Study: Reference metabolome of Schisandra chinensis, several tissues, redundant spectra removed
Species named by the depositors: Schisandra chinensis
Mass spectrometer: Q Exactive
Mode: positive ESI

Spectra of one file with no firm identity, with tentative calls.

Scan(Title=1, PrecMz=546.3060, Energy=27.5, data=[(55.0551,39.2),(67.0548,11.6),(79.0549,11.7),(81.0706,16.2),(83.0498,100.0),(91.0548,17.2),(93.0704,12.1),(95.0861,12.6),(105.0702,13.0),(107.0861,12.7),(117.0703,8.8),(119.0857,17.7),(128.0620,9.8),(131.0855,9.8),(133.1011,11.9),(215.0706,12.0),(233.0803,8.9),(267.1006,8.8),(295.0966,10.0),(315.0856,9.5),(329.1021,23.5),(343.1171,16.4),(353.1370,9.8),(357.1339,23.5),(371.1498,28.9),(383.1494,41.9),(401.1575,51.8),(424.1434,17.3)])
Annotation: Best ion formula, uncertain: C30H44NO8+. Confidence 0.63.
Assigned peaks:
  55.0551 C4H7+
  67.0548 C5H7+
  79.0549 C6H7+
  81.0706 C6H9+
  83.0498 C5H7O+
  91.0548 C7H7+
  93.0704 C7H9+
  95.0861 C7H11+
  105.0702 C8H9+
  107.0861 C8H11+
  117.0703 C9H9+
  119.0857 C9H11+
  131.0855 C10H11+
  133.1011 C10H13+
  215.0706 C13H11O3+
  233.0803 C13H13O4+
  295.0966 C18H15O4+
  329.1021 C18H17O6+
  357.1339 C20H21O6+
  371.1498 C21H23O6+

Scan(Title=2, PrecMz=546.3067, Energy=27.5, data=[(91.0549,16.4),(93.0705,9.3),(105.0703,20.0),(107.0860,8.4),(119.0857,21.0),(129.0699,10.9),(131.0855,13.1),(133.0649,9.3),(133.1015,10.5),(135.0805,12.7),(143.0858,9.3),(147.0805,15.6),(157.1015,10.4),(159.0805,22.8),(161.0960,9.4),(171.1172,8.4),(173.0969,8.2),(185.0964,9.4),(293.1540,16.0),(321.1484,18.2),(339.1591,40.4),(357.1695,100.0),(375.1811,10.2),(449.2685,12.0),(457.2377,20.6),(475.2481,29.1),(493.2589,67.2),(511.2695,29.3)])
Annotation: Best ion formula, uncertain: C30H44NO8+. Confidence 0.62.
Assigned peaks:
  91.0549 C7H7+
  93.0705 C7H9+
  105.0703 C8H9+
  107.0860 C8H11+
  119.0857 C9H11+
  129.0699 C10H9+
  131.0855 C10H11+
  133.0649 C9H9O+
  133.1015 C10H13+
  135.0805 C9H11O+
  143.0858 C11H11+
  147.0805 C10H11O+
  157.1015 C12H13+
  159.0805 C11H11O+
  161.0960 C11H13O+
  171.1172 C13H15+
  173.0969 C12H13O+
  185.0964 C13H13O+
  293.1540 C20H21O2+
  339.1591 C21H23O4+
  357.1695 C21H25O5+
  375.1811 C21H27O6+
  449.2685 C29H37O4+
  457.2377 C30H33O4+
  475.2481 C30H35O5+
  493.2589 C30H37O6+
  511.2695 C30H39O7+

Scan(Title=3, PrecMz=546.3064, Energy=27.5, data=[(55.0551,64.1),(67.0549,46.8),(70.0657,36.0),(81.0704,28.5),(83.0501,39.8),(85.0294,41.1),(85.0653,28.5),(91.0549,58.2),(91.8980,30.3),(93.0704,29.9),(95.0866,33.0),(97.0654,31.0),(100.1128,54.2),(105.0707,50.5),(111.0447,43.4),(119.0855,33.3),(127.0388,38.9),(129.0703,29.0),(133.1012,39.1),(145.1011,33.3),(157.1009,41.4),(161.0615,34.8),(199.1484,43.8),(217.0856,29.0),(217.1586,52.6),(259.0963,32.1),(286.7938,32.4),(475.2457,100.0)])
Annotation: Best ion formula, uncertain: C30H44NO8+. Confidence 0.60.
Assigned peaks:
  55.0551 C4H7+
  67.0549 C5H7+
  70.0657 C4H8N+
  81.0704 C6H9+
  83.0501 C5H7O+
  85.0294 C4H5O2+
  85.0653 C5H9O+
  91.0549 C7H7+
  93.0704 C7H9+
  95.0866 C7H11+
  97.0654 C6H9O+
  100.1128 C6H14N+
  105.0707 C8H9+
  111.0447 C6H7O2+
  119.0855 C9H11+
  127.0388 C6H7O3+
  129.0703 C10H9+
  133.1012 C10H13+
  145.1011 C11H13+
  157.1009 C12H13+
  199.1484 C15H19+
  217.0856 C13H13O3+
  217.1586 C15H21O+
  259.0963 C15H15O4+

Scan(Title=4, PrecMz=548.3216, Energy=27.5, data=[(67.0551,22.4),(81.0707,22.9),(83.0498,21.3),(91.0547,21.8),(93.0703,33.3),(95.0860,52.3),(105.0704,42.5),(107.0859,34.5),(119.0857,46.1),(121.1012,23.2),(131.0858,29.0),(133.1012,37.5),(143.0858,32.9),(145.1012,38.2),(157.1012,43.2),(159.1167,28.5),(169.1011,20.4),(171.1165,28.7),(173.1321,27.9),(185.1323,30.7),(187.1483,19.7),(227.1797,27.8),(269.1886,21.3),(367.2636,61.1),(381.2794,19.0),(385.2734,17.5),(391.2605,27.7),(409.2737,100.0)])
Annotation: Best ion formula, uncertain: C30H46NO8+. Confidence 0.65.
Assigned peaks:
  67.0551 C5H7+
  81.0707 C6H9+
  83.0498 C5H7O+
  91.0547 C7H7+
  93.0703 C7H9+
  95.0860 C7H11+
  105.0704 C8H9+
  107.0859 C8H11+
  119.0857 C9H11+
  121.1012 C9H13+
  131.0858 C10H11+
  133.1012 C10H13+
  143.0858 C11H11+
  145.1012 C11H13+
  157.1012 C12H13+
  159.1167 C12H15+
  169.1011 C13H13+
  171.1165 C13H15+
  173.1321 C13H17+
  185.1323 C14H17+
  187.1483 C14H19+
  227.1797 C17H23+
  367.2636 C25H35O2+
  381.2794 C26H37O2+
  385.2734 C25H37O3+
  409.2737 C27H37O3+

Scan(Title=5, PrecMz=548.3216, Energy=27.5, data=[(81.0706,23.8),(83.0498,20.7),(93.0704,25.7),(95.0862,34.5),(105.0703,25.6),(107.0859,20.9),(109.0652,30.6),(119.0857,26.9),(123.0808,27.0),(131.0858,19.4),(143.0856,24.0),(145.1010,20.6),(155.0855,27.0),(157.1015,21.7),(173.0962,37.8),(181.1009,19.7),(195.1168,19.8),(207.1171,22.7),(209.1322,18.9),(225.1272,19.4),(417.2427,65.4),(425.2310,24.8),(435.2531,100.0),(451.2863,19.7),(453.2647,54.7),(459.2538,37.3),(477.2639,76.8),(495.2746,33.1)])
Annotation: Best ion formula, uncertain: C30H46NO8+. Confidence 0.82.
Assigned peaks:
  81.0706 C6H9+
  83.0498 C5H7O+
  93.0704 C7H9+
  95.0862 C7H11+
  105.0703 C8H9+
  107.0859 C8H11+
  109.0652 C7H9O+
  119.0857 C9H11+
  123.0808 C8H11O+
  131.0858 C10H11+
  143.0856 C11H11+
  145.1010 C11H13+
  155.0855 C12H11+
  157.1015 C12H13+
  173.0962 C12H13O+
  181.1009 C14H13+
  195.1168 C15H15+
  207.1171 C16H15+
  209.1322 C16H17+
  225.1272 C16H17O+
  417.2427 C28H33O3+
  435.2531 C28H35O4+
  451.2863 C29H39O4+
  453.2647 C28H37O5+
  459.2538 C30H35O4+
  477.2639 C30H37O5+
  495.2746 C30H39O6+

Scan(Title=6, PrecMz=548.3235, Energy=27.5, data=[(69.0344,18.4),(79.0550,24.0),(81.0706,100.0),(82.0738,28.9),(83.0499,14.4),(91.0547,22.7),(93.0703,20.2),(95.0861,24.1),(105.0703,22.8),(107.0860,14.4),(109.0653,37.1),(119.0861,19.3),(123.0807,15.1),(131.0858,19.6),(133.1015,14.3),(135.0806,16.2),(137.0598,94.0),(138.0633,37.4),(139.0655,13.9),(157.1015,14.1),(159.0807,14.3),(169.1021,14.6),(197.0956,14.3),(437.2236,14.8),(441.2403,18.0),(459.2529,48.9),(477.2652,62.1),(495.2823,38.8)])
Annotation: By mass alone: 157.1015 C12H13+, 135.0806 C9H11O+, 133.1015 C10H13+, 131.0858 C10H11+, 123.0807 C8H11O+, 119.0861 C9H11+, 109.0653 C7H9O+, 107.0860 C8H11+, 105.0703 C8H9+, 95.0861 C7H11+, 93.0703 C7H9+, 91.0547 C7H7+. Often a marker: 91.0547 (benzyl or tropylium); isomers are possible.

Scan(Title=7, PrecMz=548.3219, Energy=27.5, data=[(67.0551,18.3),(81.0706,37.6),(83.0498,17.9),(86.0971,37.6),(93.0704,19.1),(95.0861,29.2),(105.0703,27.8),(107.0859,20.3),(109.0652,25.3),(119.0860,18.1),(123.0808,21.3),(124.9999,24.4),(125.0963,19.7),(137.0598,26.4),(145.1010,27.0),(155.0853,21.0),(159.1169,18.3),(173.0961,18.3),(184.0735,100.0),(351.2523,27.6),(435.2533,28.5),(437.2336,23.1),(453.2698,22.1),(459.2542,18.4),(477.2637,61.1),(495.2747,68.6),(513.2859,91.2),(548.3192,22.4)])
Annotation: Neutral losses: H2O + NH3 to 513.2859. Candidate ion formulas, none certain: C30H46NO8+ (82% of fragment height). If C30H46NO8+: peaks explained: 513.2859 C30H41O7+, 495.2747 C30H39O6+, 477.2637 C30H37O5+, 459.2542 C30H35O4+, 437.2336 C27H33O5+, 435.2533 C28H35O4+, 173.0961 C12H13O+, 159.1169 C12H15+, 155.0853 C12H11+, 145.1010 C11H13+, 137.0598 C8H9O2+, 125.0963 C8H13O+, 123.0808 C8H11O+, 119.0860 C9H11+, 109.0652 C7H9O+, 107.0859 C8H11+, 105.0703 C8H9+, 95.0861 C7H11+, 93.0704 C7H9+, 86.0971 C5H12N+, 83.0498 C5H7O+, 81.0706 C6H9+, 67.0551 C5H7+.

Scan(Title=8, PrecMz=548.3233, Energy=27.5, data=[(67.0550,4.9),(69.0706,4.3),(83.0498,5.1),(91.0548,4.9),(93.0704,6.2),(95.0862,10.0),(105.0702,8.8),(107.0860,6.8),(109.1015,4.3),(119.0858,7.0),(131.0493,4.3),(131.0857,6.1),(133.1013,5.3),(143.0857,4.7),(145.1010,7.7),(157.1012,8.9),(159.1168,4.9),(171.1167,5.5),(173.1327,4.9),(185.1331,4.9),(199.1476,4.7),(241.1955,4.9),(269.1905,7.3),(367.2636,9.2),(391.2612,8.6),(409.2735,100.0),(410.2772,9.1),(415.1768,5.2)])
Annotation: Best ion formula, uncertain: C30H46NO8+. Confidence 0.65.
Assigned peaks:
  67.0550 C5H7+
  69.0706 C5H9+
  83.0498 C5H7O+
  91.0548 C7H7+
  93.0704 C7H9+
  95.0862 C7H11+
  105.0702 C8H9+
  107.0860 C8H11+
  109.1015 C8H13+
  119.0858 C9H11+
  131.0493 C9H7O+
  131.0857 C10H11+
  133.1013 C10H13+
  143.0857 C11H11+
  145.1010 C11H13+
  157.1012 C12H13+
  159.1168 C12H15+
  171.1167 C13H15+
  173.1327 C13H17+
  185.1331 C14H17+
  199.1476 C15H19+
  241.1955 C18H25+
  269.1905 C19H25O+
  367.2636 C25H35O2+
  409.2735 C27H37O3+
